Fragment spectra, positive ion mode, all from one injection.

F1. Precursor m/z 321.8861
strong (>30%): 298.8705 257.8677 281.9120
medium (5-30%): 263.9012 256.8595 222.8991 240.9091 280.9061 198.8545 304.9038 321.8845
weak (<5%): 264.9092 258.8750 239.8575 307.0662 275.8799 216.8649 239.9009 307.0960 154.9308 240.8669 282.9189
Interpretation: Likely inorganic or metal-containing ion. Confidence 0.80. Retention time: 2.6 min.

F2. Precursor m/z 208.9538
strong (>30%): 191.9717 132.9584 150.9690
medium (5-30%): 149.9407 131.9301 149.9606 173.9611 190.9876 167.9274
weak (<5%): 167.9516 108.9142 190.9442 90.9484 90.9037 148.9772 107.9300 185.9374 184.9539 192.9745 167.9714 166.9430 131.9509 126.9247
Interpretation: Likely inorganic or metal-containing ion. Confidence 0.65. Retention time: 2.6 min.

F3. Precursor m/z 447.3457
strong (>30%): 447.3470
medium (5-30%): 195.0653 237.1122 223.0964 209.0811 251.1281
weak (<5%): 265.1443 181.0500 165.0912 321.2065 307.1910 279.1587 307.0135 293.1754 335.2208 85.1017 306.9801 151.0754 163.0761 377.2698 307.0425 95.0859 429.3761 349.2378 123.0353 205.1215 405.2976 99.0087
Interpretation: Tentative composition C28H47O4+. This scan alone may not settle the call. Confidence 0.87. Retention time: 8.6 min.
Annotated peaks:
- 85.1017 C6H13+
- 95.0859 C7H11+
- 99.0087 C4H3O3+
- 151.0754 C9H11O2+
- 163.0761 C10H11O2+
- 165.0912 C10H13O2+
- 181.0500 C9H9O4+
- 195.0653 C10H11O4+
- 209.0811 C11H13O4+
- 223.0964 C12H15O4+
- 237.1122 C13H17O4+
- 251.1281 C14H19O4+
- 265.1443 C15H21O4+
- 279.1587 C16H23O4+
- 293.1754 C17H25O4+
- 307.1910 C18H27O4+
- 321.2065 C19H29O4+
- 335.2208 C20H31O4+
- 349.2378 C21H33O4+ (C7H14 lost)
- 377.2698 C23H37O4+ (C5H10 lost)
- 447.3470 C28H47O4+ (precursor)

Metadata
Organism or sample type: Mus musculus
Instrument: Q Exactive
Material: feces
Extract: methanol-water (4:1)
Treatment: iron-enriched diet (0.6% Fe)
Method: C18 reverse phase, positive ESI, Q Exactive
Time: day 12
Health: healthy
Data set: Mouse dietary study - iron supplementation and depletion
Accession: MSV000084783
